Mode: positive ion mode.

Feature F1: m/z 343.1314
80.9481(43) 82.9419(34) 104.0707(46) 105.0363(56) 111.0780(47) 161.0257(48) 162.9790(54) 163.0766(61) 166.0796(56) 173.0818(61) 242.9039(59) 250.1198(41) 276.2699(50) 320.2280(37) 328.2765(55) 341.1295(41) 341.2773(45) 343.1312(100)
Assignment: Ion formula probably C13H24N2NaO5S+. This spectrum alone may not be enough to confirm it. It comes off at 343 s.

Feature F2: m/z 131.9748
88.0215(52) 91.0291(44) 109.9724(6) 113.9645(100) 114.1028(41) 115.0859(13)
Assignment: Neutral losses: H2O to 113.9645. It comes off at 79 s.

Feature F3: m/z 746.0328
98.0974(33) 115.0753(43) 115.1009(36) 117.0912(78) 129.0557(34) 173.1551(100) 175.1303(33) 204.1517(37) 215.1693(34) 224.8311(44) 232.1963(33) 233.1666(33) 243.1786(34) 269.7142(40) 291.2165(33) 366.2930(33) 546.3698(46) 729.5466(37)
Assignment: Fragments with one fitting formula: 98.0974 C6H12N+. It comes off at 507 s.

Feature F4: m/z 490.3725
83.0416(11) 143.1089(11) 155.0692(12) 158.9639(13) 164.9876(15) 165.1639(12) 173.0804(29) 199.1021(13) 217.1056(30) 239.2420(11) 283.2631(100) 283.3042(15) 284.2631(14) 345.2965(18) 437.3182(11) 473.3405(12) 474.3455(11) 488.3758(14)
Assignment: Ion formula probably C26H52NO7+. (p = 0.67). It comes off at 484 s.
Fragment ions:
155.0692 C8H11O3+
165.1639 C12H21+
173.0804 C8H13O4+
217.1056 C10H17O5+
283.2631 C18H35O2+
345.2965 C20H41O4+
474.3455 C25H48NO7+

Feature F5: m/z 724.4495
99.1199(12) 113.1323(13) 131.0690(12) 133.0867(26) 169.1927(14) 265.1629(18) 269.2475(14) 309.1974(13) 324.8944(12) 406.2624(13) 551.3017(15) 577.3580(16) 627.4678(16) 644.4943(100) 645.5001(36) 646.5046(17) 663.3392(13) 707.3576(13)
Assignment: Neutral losses: SO3 to 644.4943. Fragments with one fitting formula: 113.1323 C8H17+. It comes off at 392 s.

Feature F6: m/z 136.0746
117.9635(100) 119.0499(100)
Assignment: Ion formula probably C6H11NNaO+. This ion alone may not settle the call. It comes off at 135 s.

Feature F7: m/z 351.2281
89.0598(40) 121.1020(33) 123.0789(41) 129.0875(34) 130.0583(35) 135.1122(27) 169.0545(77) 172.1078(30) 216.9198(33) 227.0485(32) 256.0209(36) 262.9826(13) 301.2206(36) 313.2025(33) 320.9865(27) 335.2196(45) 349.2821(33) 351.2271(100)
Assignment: Ion formula probably C17H32N2NaO4+. This ion alone may not settle the call. It comes off at 307 s.

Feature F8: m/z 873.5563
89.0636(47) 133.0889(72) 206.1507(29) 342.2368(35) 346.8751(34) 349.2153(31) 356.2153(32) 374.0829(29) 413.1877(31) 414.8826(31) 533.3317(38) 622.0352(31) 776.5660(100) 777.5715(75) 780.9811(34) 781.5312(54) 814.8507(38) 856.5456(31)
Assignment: Ion formula probably C46H82O13P+. This spectrum alone may not be enough to confirm it. Some main peaks are unassigned, so the spectrum may be mixed. It comes off at 397 s.

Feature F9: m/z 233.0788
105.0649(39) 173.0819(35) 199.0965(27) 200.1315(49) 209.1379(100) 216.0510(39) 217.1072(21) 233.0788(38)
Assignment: Neutral losses: NH3 to 216.0510. Fragments with one fitting formula: 105.0649 C3H9N2O2+. It comes off at 285 s.

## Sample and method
Source: Homo sapiens
MS platform: maXis
Study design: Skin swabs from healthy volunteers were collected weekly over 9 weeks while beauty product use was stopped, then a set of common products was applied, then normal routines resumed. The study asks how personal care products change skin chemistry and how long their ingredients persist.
Material: skin swab, Armpit
Clinical group: healthy
Time: week 9
Treatment: personal products resumed
Method: C18 positive ESI, maXis Q-TOF
Study: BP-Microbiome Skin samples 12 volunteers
